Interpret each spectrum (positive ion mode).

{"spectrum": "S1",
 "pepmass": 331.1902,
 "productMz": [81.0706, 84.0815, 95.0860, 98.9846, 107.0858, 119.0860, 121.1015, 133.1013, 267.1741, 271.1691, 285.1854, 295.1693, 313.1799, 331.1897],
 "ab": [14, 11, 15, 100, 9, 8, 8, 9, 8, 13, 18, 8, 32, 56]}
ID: Precursor loses H2O to 313.1799, CH2O2 to 285.1854, C2H4O2 to 271.1691. Fragments with one fitting formula: 133.1013 C10H13+, 121.1015 C9H13+, 119.0860 C9H11+, 107.0858 C8H11+, 95.0860 C7H11+, 84.0815 C5H10N+, 81.0706 C6H9+. Retention 9.3 min.

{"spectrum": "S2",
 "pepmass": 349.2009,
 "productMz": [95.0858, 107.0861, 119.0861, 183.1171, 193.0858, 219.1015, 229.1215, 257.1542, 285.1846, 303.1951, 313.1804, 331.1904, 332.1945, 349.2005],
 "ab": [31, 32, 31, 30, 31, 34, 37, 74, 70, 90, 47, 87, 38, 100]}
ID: C20H29O5+; most likely C20H28O5 as [M+H]+. No structure assigned. (p = 0.83). Retention 9.3 min.
Peak assignments: 95.0858 C7H11+ | 107.0861 C8H11+ | 119.0861 C9H11+ | 183.1171 C14H15+ | 193.0858 C11H13O3+ | 219.1015 C13H15O3+ | 257.1542 C17H21O2+ | 313.1804 C20H25O3+ | 331.1904 C20H27O4+ | 349.2005 C20H29O5+ (precursor)

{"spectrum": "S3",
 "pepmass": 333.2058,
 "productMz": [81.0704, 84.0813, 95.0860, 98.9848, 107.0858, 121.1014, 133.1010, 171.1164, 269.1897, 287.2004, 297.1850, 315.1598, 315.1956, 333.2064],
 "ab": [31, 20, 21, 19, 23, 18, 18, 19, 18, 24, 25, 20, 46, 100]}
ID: Precursor loses H2O to 315.1956, 2 H2O to 297.1850, CH2O2 to 287.2004, CH2O2 + H2O to 269.1897. Fragments with one fitting formula: 121.1014 C9H13+, 107.0858 C8H11+, 95.0860 C7H11+, 84.0813 C5H10N+, 81.0704 C6H9+. Commonly read as 84.0813 (lysine or pipecolate immonium), though other structures fit. Retention 9.4 min.

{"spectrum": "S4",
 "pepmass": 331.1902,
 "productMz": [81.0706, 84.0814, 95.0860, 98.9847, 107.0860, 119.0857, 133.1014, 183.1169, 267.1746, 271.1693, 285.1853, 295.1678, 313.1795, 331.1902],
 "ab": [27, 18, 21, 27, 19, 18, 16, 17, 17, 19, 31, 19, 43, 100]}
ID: Precursor loses H2O to 313.1795, CH2O2 to 285.1853, C2H4O2 to 271.1693, CH2O2 + H2O to 267.1746. Fragments with one fitting formula: 133.1014 C10H13+, 119.0857 C9H11+, 107.0860 C8H11+, 95.0860 C7H11+, 84.0814 C5H10N+, 81.0706 C6H9+. Commonly read as 84.0814 (lysine or pipecolate immonium), though other structures fit. Retention 9.4 min.

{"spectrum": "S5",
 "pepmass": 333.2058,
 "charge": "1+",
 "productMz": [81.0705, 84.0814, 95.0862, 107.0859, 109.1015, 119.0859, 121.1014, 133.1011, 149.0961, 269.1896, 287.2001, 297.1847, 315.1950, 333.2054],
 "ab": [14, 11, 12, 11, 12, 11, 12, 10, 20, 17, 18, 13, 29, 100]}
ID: Precursor loses H2O to 315.1950, 2 H2O to 297.1847, CH2O2 to 287.2001, CH2O2 + H2O to 269.1896. Fragments with one fitting formula: 149.0961 C10H13O+, 133.1011 C10H13+, 121.1014 C9H13+, 119.0859 C9H11+, 109.1015 C8H13+, 107.0859 C8H11+, 95.0862 C7H11+, 84.0814 C5H10N+, 81.0705 C6H9+. Commonly read as 84.0814 (lysine or pipecolate immonium), though other structures fit. Retention 9.5 min.

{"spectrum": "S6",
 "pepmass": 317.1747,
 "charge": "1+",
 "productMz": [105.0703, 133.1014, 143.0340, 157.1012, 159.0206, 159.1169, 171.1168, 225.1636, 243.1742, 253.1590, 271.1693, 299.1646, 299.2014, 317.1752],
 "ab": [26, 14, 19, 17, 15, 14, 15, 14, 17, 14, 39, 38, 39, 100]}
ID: Ion formula C19H25O4+; adduct and structure open. (p = 1.00). Retention 9.5 min.
Peak assignments: 105.0703 C8H9+ | 133.1014 C10H13+ | 143.0340 C6H7O4+ | 157.1012 C12H13+ | 159.1169 C12H15+ | 171.1168 C13H15+ | 225.1636 C17H21+ | 243.1742 C17H23O+ | 253.1590 C18H21O+ | 271.1693 C18H23O2+ | 299.1646 C19H23O3+ | 317.1752 C19H25O4+ (precursor)

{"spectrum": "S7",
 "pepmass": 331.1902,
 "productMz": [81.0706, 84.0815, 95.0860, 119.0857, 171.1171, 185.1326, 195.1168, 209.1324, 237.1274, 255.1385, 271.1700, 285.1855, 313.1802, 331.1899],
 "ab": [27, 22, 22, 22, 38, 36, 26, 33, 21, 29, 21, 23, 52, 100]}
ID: Precursor loses H2O to 313.1802, CH2O2 to 285.1855, C2H4O2 to 271.1700, C6H10O4 to 185.1326. Fragments with one fitting formula: 171.1171 C13H15+, 119.0857 C9H11+, 95.0860 C7H11+, 84.0815 C5H10N+, 81.0706 C6H9+. Commonly read as 84.0815 (lysine or pipecolate immonium), though other structures fit. Retention 9.5 min.

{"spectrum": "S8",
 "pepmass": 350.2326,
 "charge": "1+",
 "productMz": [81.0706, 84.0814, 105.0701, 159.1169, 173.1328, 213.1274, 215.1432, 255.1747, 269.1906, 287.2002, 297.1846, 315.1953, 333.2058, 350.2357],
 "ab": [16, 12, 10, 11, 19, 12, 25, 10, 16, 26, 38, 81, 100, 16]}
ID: C20H32NO4+; most likely C20H28O4 as [M+NH4]+. No structure assigned. Retention 9.5 min.

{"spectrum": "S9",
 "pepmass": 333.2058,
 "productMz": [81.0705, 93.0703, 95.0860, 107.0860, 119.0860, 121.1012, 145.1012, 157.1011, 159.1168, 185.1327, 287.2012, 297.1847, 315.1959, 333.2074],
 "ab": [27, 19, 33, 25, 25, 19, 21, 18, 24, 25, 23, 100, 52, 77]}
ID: Precursor loses H2O to 315.1959, 2 H2O to 297.1847, CH2O2 to 287.2012. Fragments with one fitting formula: 159.1168 C12H15+, 121.1012 C9H13+, 119.0860 C9H11+, 107.0860 C8H11+, 95.0860 C7H11+, 93.0703 C7H9+, 81.0705 C6H9+. Retention 9.6 min.

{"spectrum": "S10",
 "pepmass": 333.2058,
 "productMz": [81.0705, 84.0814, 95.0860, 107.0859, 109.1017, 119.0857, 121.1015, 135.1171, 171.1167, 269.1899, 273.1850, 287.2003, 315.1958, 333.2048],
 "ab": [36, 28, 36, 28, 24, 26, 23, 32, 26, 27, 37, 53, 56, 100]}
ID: Precursor loses H2O to 315.1958, CH2O2 to 287.2003, C2H4O2 to 273.1850, CH2O2 + H2O to 269.1899. Fragments with one fitting formula: 135.1171 C10H15+, 121.1015 C9H13+, 119.0857 C9H11+, 109.1017 C8H13+, 107.0859 C8H11+, 95.0860 C7H11+, 84.0814 C5H10N+, 81.0705 C6H9+. Commonly read as 84.0814 (lysine or pipecolate immonium), though other structures fit. Retention 9.7 min.

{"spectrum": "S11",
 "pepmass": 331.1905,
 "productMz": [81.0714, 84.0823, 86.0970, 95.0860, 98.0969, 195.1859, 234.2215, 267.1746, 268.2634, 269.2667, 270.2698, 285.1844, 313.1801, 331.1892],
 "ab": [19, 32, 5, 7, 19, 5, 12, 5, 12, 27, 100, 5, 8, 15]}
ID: Fragments with one fitting formula: 98.0969 C6H12N+, 95.0860 C7H11+. Retention 9.7 min.

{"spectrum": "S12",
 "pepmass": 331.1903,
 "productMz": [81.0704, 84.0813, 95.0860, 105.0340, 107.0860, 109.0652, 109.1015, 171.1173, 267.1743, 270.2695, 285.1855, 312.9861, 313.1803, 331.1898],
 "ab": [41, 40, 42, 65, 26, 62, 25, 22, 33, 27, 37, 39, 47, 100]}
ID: Precursor loses H2O to 313.1803, CH2O2 to 285.1855, CH2O2 + H2O to 267.1743. Fragments with one fitting formula: 171.1173 C13H15+, 109.1015 C8H13+, 109.0652 C7H9O+, 107.0860 C8H11+, 95.0860 C7H11+, 84.0813 C5H10N+, 81.0704 C6H9+. Commonly read as 84.0813 (lysine or pipecolate immonium), though other structures fit. Retention 9.8 min.

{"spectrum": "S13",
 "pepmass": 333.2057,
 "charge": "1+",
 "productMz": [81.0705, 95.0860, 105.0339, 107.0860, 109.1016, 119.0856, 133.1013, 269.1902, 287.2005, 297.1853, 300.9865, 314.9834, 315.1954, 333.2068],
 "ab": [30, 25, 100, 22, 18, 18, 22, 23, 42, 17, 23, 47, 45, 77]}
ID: Precursor loses H2O to 315.1954, 2 H2O to 297.1853, CH2O2 to 287.2005, CH2O2 + H2O to 269.1902. Fragments with one fitting formula: 133.1013 C10H13+, 119.0856 C9H11+, 109.1016 C8H13+, 107.0860 C8H11+, 95.0860 C7H11+, 81.0705 C6H9+. Retention 9.8 min.

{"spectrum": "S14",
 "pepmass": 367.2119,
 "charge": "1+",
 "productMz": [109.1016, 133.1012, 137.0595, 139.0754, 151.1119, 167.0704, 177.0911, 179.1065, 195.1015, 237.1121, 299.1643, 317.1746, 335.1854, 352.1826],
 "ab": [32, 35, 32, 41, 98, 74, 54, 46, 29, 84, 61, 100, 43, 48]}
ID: Fragments with one fitting formula: 151.1119 C10H15O+, 133.1012 C10H13+, 109.1016 C8H13+. Retention 9.8 min.

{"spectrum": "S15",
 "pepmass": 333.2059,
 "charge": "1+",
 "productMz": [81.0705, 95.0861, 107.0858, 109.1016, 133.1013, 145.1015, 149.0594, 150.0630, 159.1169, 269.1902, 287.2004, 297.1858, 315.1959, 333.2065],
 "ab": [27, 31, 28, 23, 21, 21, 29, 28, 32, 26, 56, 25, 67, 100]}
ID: Precursor loses H2O to 315.1959, 2 H2O to 297.1858, CH2O2 to 287.2004, CH2O2 + H2O to 269.1902. Fragments with one fitting formula: 159.1169 C12H15+, 133.1013 C10H13+, 109.1016 C8H13+, 107.0858 C8H11+, 95.0861 C7H11+, 81.0705 C6H9+. Retention 9.9 min.

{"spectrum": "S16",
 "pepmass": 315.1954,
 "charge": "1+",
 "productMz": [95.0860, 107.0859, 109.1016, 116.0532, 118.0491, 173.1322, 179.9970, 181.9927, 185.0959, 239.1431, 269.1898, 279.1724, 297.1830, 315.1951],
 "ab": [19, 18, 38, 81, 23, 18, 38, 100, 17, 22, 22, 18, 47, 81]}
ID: Ion formula C20H27O3+; adduct and structure open. (p = 1.00). Retention 10.1 min.
Peak assignments: 95.0860 C7H11+ | 107.0859 C8H11+ | 109.1016 C8H13+ | 173.1322 C13H17+ | 185.0959 C13H13O+ | 239.1431 C17H19O+ | 269.1898 C19H25O+ | 315.1951 C20H27O3+ (precursor)

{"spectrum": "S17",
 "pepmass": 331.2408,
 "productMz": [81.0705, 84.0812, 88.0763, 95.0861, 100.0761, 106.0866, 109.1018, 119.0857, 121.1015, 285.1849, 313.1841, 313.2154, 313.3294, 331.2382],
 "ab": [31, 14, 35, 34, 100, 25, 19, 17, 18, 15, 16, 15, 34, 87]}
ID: Fragments with one fitting formula: 121.1015 C9H13+, 119.0857 C9H11+, 109.1018 C8H13+, 106.0866 C4H12NO2+, 100.0761 C5H10NO+, 95.0861 C7H11+, 88.0763 C4H10NO+, 84.0812 C5H10N+, 81.0705 C6H9+. Retention 10.2 min.

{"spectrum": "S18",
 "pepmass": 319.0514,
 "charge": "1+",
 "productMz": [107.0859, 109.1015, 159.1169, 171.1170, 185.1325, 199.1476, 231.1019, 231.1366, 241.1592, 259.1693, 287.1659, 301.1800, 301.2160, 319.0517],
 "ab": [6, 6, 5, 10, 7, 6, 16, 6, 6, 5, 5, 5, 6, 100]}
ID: Fragments with one fitting formula: 109.1015 C8H13+, 107.0859 C8H11+. Retention 10.2 min.

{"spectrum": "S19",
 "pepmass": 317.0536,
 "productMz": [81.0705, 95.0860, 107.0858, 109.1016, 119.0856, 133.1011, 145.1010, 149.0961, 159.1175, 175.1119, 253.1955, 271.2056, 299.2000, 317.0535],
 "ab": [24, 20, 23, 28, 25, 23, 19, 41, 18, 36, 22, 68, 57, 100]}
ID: Fragments with one fitting formula: 109.1016 C8H13+, 107.0858 C8H11+, 95.0860 C7H11+, 81.0705 C6H9+. Retention 10.2 min.

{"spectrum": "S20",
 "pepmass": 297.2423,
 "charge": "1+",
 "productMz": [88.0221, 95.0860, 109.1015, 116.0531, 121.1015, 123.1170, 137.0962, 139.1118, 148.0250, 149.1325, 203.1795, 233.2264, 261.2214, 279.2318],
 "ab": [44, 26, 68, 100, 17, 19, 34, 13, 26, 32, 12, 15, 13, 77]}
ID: C18H33O3+; most likely C18H32O3 as [M+H]+. No structure assigned. (p = 0.73). Retention 10.2 min.
Peak assignments: 95.0860 C7H11+ | 109.1015 C8H13+ | 121.1015 C9H13+ | 123.1170 C9H15+ | 137.0962 C9H13O+ | 139.1118 C9H15O+ | 149.1325 C11H17+ | 203.1795 C15H23+ | 233.2264 C17H29+ | 261.2214 C18H29O+ | 279.2318 C18H31O2+

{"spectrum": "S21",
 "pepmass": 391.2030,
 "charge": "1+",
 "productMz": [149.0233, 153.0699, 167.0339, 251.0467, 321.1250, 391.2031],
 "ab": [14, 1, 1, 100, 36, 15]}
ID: C22H32O4P+; most likely C22H31O4P as [M+H]+. No structure assigned. (p = 0.99). Retention 10.4 min.
Peak assignments: 251.0467 C12H12O4P+ | 321.1250 C17H22O4P+ | 391.2031 C22H32O4P+ (precursor)
Candidates for C22H31O4P [M+H]+, with the chance of each: bis[4-(2-methylbutan-2-yl)phenyl] hydrogen phosphate, CCC(C)(C)c1ccc(OP(=O)(O)Oc2ccc(C(C)(C)CC)cc2)cc1 11% | not listed 89%

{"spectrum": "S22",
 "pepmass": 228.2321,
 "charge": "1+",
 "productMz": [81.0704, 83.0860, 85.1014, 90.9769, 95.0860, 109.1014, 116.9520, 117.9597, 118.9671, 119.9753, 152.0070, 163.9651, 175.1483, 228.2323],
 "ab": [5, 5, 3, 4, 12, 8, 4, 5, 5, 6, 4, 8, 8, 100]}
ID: C14H30NO+; most likely C14H29NO as [M+H]+. No structure assigned. Retention 10.6 min.

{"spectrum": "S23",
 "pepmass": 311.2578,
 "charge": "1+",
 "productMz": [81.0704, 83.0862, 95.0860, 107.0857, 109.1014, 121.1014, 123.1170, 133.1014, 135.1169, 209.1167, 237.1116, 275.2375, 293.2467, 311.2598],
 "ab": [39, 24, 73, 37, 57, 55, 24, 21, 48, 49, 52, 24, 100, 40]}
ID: Ion formula C19H35O3+; adduct and structure open. (p = 1.00). Retention 10.7 min.
Peak assignments: 81.0704 C6H9+ | 83.0862 C6H11+ | 95.0860 C7H11+ | 107.0857 C8H11+ | 109.1014 C8H13+ | 121.1014 C9H13+ | 123.1170 C9H15+ | 133.1014 C10H13+ | 135.1169 C10H15+ | 275.2375 C19H31O+ | 311.2598 C19H35O3+ (precursor)

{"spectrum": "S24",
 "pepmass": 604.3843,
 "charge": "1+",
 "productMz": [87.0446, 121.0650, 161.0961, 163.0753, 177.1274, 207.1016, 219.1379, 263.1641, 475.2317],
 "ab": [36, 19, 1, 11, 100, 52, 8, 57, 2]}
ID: Likely Cc1cc(CCC(=O)OCCOCCOCCOC(=O)CCc2cc(C)c(O)c(C(C)(C)C)c2)cc(C(C)(C)C)c1O (C34H50O8, [M+NH4]+). (p = 0.85). Retention 10.7 min.
Peak assignments: 87.0446 C4H7O2+ | 121.0650 C8H9O+ | 163.0753 C10H11O2+ | 177.1274 C12H17O+ (piece *Cc1cc(C)c(O)c(C(C)(C)C)c1) | 207.1016 C12H15O3+ | 219.1379 C14H19O2+ (piece *C(=O)CCc1cc(C)c(O)c(C(C)(C)C)c1) | 263.1641 C16H23O3+ (piece *CCOC(=O)CCc1cc(C)c(O)c(C(C)(C)C)c1)
Candidates for C34H50O8 [M+NH4]+, with the chance of each: Cc1cc(CCC(=O)OCCOCCOCCOC(=O)CCc2cc(C)c(O)c(C(C)(C)C)c2)cc(C(C)(C)C)c1O 85% | not listed 15%

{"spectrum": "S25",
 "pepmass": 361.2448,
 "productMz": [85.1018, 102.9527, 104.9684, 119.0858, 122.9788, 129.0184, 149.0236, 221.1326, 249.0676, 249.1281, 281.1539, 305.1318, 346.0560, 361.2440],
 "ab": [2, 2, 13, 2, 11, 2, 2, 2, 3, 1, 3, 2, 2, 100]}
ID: Fragments with one fitting formula: 129.0184 C5H5O4+, 119.0858 C9H11+, 85.1018 C6H13+. Retention 10.8 min.

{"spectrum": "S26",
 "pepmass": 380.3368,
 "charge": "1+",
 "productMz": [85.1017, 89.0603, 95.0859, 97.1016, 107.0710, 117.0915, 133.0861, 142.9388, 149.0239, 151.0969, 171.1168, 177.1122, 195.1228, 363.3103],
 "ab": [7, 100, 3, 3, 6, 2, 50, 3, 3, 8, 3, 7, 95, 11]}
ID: Tentatively 3,6,9,12-Tetraoxatetracosan-1-ol, CCCCCCCCCCCCOCCOCCOCCOCCO or a related isomer (C20H42O5, [M+NH4]+). (p = 0.68). Retention 10.8 min.
Peak assignments: 85.1017 C6H13+ | 107.0710 C4H11O3+ | 151.0969 C6H15O4+ | 195.1228 C8H19O5+
Candidates for C20H42O5 [M+NH4]+, with the chance of each: 3,6,9,12-Tetraoxatetracosan-1-ol, CCCCCCCCCCCCOCCOCCOCCOCCO 68% | 2-[2-[2-(2-dodecan-2-yloxyethoxy)ethoxy]ethoxy]ethanol, CCCCCCCCCCC(C)OCCOCCOCCOCCO 9% | 2-[2-[2-(2-dodecan-3-yloxyethoxy)ethoxy]ethoxy]ethanol, CCCCCCCCCC(CC)OCCOCCOCCOCCO 6% | not listed 17%

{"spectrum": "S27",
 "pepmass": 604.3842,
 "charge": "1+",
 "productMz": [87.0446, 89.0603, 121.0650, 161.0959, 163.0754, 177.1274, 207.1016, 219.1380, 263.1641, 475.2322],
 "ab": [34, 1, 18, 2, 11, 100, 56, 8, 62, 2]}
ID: Likely Cc1cc(CCC(=O)OCCOCCOCCOC(=O)CCc2cc(C)c(O)c(C(C)(C)C)c2)cc(C(C)(C)C)c1O (C34H50O8, [M+NH4]+). (p = 0.85). Retention 10.8 min.
Peak assignments: 87.0446 C4H7O2+ | 121.0650 C8H9O+ | 163.0754 C10H11O2+ | 177.1274 C12H17O+ (piece *Cc1cc(C)c(O)c(C(C)(C)C)c1) | 207.1016 C12H15O3+ | 219.1380 C14H19O2+ (piece *C(=O)CCc1cc(C)c(O)c(C(C)(C)C)c1) | 263.1641 C16H23O3+ (piece *CCOC(=O)CCc1cc(C)c(O)c(C(C)(C)C)c1)
Candidates for C34H50O8 [M+NH4]+, with the chance of each: Cc1cc(CCC(=O)OCCOCCOCCOC(=O)CCc2cc(C)c(O)c(C(C)(C)C)c2)cc(C(C)(C)C)c1O 85% | not listed 15%

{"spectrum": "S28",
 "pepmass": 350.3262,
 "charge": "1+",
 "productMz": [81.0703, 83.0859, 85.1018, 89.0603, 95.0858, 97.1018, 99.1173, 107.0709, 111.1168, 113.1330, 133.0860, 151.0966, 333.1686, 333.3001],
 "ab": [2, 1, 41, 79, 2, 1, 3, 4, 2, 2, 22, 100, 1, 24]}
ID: Tentatively 2-[2-(2-tridecoxyethoxy)ethoxy]ethanol, CCCCCCCCCCCCCOCCOCCOCCO or a related isomer (C19H40O4, [M+NH4]+). (p = 0.57). Retention 10.9 min.
Peak assignments: 85.1018 C6H13+ | 107.0709 C4H11O3+ | 151.0966 C6H15O4+ | 333.3001 C19H41O4+
Candidates for C19H40O4 [M+NH4]+, with the chance of each: 2-[2-(2-tridecoxyethoxy)ethoxy]ethanol, CCCCCCCCCCCCCOCCOCCOCCO 57% | not listed 43%

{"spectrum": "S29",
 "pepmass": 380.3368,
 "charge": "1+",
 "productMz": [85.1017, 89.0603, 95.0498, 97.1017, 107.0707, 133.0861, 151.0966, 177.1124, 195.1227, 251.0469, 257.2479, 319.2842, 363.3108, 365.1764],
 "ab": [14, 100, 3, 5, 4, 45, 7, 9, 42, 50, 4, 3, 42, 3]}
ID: Likely 3,6,9,12-Tetraoxatetracosan-1-ol, CCCCCCCCCCCCOCCOCCOCCOCCO or a close isomer (C20H42O5, [M+NH4]+). (p = 0.72). Retention 10.9 min.
Peak assignments: 85.1017 C6H13+ | 97.1017 C7H13+ | 151.0966 C6H15O4+ | 195.1227 C8H19O5+ | 363.3108 C20H43O5+
Candidates for C20H42O5 [M+NH4]+, with the chance of each: 3,6,9,12-Tetraoxatetracosan-1-ol, CCCCCCCCCCCCOCCOCCOCCOCCO 72% | 2-[2-[2-[2-(5-methylundecoxy)ethoxy]ethoxy]ethoxy]ethanol, CCCCCCC(C)CCCCOCCOCCOCCOCCO 3% | not listed 25%

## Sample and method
Source given for the study: environmental samples
Mass spectrometer: Q Exactive
Preparation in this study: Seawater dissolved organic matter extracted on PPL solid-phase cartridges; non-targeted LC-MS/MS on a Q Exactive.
Study design: Non-targeted LC-MS/MS of solid-phase (PPL) extracts of dissolved organic matter from seawater communities of the California Current Ecosystem, sampled in summer 2019. Runs are field samples with pooled QC and blank injections.
Material: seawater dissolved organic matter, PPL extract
Extract: PPL solid-phase extraction
Setting: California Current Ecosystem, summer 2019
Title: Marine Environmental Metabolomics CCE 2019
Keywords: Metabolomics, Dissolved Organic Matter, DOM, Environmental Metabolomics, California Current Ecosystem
